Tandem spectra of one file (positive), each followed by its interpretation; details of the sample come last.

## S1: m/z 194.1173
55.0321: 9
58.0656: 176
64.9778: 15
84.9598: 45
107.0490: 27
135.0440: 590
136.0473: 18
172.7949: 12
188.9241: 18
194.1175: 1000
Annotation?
[M]+ of C11H16NO2; best candidate, uncertain: (4-carboxyphenyl)methyl-trimethylazanium, C[N+](C)(C)Cc1ccc(C(=O)O)cc1. Confidence 0.57. tR 0.0 min.
Peak assignments: 58.0656 C3H8N+ (C8H8O2 lost); 107.0490 C7H7O+ (C4H9NO lost); 135.0440 C8H7O2+ (C3H9N lost); 194.1175 C11H16NO2+ precursor
Chance of each structure for C11H16NO2 [M]+: (4-carboxyphenyl)methyl-trimethylazanium, C[N+](C)(C)Cc1ccc(C(=O)O)cc1, p=0.57; (3-carboxyphenyl)methyl-trimethylazanium, C[N+](C)(C)Cc1cccc(C(=O)O)c1, p=0.06; not listed, p=0.37

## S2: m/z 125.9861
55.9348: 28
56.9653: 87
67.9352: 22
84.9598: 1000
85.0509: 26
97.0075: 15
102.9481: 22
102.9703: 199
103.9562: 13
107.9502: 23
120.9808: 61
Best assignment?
Likely calcium adduct ion: CaC3H4NO2+. Confidence 0.65. tR 0.0 min.

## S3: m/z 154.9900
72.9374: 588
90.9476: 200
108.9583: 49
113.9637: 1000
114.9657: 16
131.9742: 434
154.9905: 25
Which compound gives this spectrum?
Likely inorganic or metal-containing ion. Confidence 0.80. tR 0.1 min.

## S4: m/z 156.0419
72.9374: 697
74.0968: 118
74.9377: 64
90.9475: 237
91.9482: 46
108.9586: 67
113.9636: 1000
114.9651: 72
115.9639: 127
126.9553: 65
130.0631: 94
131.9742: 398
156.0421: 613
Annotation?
Likely inorganic or metal-containing ion. This scan alone may not settle the call. Confidence 0.78. tR 0.1 min.

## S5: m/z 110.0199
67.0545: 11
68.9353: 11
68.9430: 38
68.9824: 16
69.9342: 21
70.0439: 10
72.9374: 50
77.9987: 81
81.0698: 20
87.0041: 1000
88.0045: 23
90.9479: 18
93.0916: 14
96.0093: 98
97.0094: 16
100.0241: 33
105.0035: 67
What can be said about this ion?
Likely magnesium adduct ion: MgC2H4N3O+. Confidence 0.92. tR 0.2 min.

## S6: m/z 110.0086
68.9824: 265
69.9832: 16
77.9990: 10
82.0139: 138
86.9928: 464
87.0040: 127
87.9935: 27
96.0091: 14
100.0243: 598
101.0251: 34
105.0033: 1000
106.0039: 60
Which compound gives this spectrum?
Likely magnesium adduct ion: MgC3H4NO2+. Confidence 0.96. tR 0.2 min.

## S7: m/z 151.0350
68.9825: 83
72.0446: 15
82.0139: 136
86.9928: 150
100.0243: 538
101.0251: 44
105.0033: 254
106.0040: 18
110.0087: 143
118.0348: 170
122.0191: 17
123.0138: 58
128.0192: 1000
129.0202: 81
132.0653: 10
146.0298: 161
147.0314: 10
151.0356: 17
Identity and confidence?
Likely magnesium adduct ion: MgC5H7N2O2+. Confidence 0.79. tR 0.2 min.

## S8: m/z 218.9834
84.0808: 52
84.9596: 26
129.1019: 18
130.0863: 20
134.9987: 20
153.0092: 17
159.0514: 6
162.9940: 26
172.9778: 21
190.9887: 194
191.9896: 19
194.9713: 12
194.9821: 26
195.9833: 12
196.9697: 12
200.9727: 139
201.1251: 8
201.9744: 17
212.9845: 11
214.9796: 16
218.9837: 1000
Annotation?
Tentative composition C7H4N2NaO3S+. The call may need more than this one scan. Confidence 0.69. tR 0.2 min.
Peak assignments: 134.9987 C4H4N2NaS+ (C3O3 lost); 162.9940 C5H4N2NaOS+ (C2O2 lost); 190.9887 C6H4N2NaO2S+ (CO lost); 218.9837 C7H4N2NaO3S+ precursor

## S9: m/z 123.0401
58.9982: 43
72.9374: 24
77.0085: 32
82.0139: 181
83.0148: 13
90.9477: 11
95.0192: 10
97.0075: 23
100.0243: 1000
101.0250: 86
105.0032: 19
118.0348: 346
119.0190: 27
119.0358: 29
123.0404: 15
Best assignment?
Likely magnesium adduct ion: MgC4H7N2O+. Confidence 0.89. tR 0.2 min.

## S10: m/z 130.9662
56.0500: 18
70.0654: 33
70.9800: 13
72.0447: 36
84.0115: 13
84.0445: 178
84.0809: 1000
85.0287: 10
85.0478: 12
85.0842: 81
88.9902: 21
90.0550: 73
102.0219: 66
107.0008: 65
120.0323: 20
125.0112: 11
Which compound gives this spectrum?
Likely iron adduct ion: FeC2H5NO2+. This scan alone may not settle the call. Confidence 0.95. tR 0.2 min.

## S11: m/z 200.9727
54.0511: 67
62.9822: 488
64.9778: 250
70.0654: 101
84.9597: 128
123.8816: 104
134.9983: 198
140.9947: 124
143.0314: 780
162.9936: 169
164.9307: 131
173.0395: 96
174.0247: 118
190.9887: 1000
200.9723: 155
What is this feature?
Likely calcium adduct ion: CaC8H3NO3+. This scan alone may not settle the call. Confidence 0.91. tR 0.2 min.

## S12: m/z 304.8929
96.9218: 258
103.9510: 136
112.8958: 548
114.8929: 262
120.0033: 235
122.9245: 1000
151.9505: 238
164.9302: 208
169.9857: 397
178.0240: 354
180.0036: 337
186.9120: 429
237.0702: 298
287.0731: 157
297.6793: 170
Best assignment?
Likely inorganic or metal-containing ion. Confidence 0.65. tR 0.3 min.

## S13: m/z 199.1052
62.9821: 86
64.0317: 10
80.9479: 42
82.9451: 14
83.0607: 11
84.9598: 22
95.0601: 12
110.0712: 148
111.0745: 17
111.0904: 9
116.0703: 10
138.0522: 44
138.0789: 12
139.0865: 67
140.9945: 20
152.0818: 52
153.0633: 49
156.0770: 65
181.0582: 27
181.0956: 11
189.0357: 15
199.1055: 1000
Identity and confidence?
The ion is C7H16N2NaO3+. Another ion of the same compound would help confirm this. tR 0.3 min.

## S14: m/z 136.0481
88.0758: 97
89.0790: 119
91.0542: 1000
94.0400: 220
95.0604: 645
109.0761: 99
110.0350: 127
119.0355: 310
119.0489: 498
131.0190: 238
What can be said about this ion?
The ion is C4H7N3NaO+. Another ion of the same compound would help confirm this. tR 0.3 min.

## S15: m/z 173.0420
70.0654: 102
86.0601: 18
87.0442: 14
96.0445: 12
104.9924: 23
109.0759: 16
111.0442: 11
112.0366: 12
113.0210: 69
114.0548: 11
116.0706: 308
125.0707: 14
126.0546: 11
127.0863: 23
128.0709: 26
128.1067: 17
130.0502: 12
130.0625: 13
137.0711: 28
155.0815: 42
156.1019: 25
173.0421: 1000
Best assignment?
Losses from the precursor: C2H4O2 to 113.0210. No confident formula. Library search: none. tR 0.3 min.

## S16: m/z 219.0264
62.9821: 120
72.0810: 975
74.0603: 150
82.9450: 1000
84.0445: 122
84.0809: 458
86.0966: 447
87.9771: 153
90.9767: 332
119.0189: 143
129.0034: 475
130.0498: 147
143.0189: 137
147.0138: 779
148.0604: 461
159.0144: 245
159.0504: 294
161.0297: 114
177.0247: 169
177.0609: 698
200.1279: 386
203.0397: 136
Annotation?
Small ions: 130.0498 C5H8NO3+, 84.0445 C4H6NO+, 74.0603 C3H8NO+. No confident formula. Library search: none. tR 0.3 min.

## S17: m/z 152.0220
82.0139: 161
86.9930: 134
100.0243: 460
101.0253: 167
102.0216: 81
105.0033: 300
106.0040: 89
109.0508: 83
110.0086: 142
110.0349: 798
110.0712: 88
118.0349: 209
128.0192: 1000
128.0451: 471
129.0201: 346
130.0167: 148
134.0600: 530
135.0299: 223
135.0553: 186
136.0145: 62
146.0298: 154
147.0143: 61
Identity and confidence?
Tentative composition C4H7KN3O+. Another ion of the same compound would help confirm this. tR 0.3 min.

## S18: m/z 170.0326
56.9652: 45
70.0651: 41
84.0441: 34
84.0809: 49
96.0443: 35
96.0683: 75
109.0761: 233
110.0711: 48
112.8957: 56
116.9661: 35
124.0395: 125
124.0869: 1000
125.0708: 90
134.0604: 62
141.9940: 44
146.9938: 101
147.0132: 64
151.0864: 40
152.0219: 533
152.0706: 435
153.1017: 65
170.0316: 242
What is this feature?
Tentative composition C4H9KN3O2+. Another ion of the same compound would help confirm this. tR 0.3 min.

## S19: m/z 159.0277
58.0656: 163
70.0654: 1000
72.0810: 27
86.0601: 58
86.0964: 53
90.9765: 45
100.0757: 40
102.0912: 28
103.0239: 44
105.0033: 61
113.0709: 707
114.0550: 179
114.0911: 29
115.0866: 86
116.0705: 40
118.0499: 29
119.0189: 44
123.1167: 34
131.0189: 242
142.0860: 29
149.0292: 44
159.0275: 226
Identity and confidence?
The ion is C5H4N4NaO+. Another ion of the same compound would help confirm this. Much of the strong signal is not assigned to this ion. tR 0.3 min.

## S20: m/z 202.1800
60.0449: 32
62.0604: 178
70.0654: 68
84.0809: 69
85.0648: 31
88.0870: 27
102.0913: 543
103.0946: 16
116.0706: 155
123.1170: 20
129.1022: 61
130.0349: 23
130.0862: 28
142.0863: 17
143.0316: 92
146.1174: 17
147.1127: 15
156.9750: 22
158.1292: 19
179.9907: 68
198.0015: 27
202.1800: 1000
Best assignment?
[M+H]+ of C11H23NO2; a weak lead is 4-Hydroxy-1-(2-hydroxyethyl)-2,2,6,6-tetramethylpiperidine, CC1(C)CC(O)CC(C)(C)N1CCO or something close to it. Confidence 0.67. tR 0.3 min.
Peak assignments: 60.0449 C2H6NO+ (C9H18O lost); 62.0604 C2H8NO+ (C9H16O lost); 70.0654 C4H8N+ (C7H16O2 lost); 84.0809 C5H10N+ (C6H14O2 lost); 85.0648 C5H9O+ (C6H15NO lost); 102.0913 C5H12NO+ (C6H12O lost); 116.0706 C5H10NO2+ (C6H14 lost); 130.0862 C6H12NO2+ (C5H12 lost); 202.1800 C11H24NO2+ precursor
Chance of each structure for C11H23NO2 [M+H]+: 4-Hydroxy-1-(2-hydroxyethyl)-2,2,6,6-tetramethylpiperidine, CC1(C)CC(O)CC(C)(C)N1CCO, p=0.42; 1-(2-hydroxyethyl)-2,2,5,5-tetramethylpiperidin-4-ol, CC1(C)CN(CCO)C(C)(C)CC1O, p=0.07; 2,2-diethyl-1-hydroxy-6,6-dimethylpiperidin-4-ol, CCC1(CC)CC(O)CC(C)(C)N1O, p=0.03; 1-hydroxy-2,2,6-trimethyl-6-propylpiperidin-4-ol, CCCC1(C)CC(O)CC(C)(C)N1O, p=0.03; not listed, p=0.45

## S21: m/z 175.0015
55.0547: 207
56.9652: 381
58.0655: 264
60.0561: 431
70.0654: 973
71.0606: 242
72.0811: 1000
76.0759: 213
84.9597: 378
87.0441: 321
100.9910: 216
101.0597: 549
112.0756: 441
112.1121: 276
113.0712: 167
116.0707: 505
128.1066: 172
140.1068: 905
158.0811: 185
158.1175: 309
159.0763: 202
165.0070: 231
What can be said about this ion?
No confident formula. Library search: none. tR 0.3 min.

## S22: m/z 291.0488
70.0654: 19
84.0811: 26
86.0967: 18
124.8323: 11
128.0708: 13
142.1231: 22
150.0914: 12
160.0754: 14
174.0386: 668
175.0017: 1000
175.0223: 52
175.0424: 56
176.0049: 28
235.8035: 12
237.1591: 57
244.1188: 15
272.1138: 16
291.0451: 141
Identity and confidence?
Likely formula C10H12N4O4 ([M+K]+, ion C10H12KN4O4+). Another ion of the same compound would help confirm this. Confidence 0.74. tR 0.4 min.
Peak assignments: 174.0386 C4H6N4O4+•

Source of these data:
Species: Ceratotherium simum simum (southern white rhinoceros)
Instrument: Q Exactive
Preparation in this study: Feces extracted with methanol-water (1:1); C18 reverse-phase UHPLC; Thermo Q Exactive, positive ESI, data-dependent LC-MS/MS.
Sample metadata: extract: methanol-water (1:1); method: C18 reverse phase, positive ESI, Q Exactive; material: feces; health: healthy; sex: female
Dataset: SD Zoo - Rhino fecal samples 2019
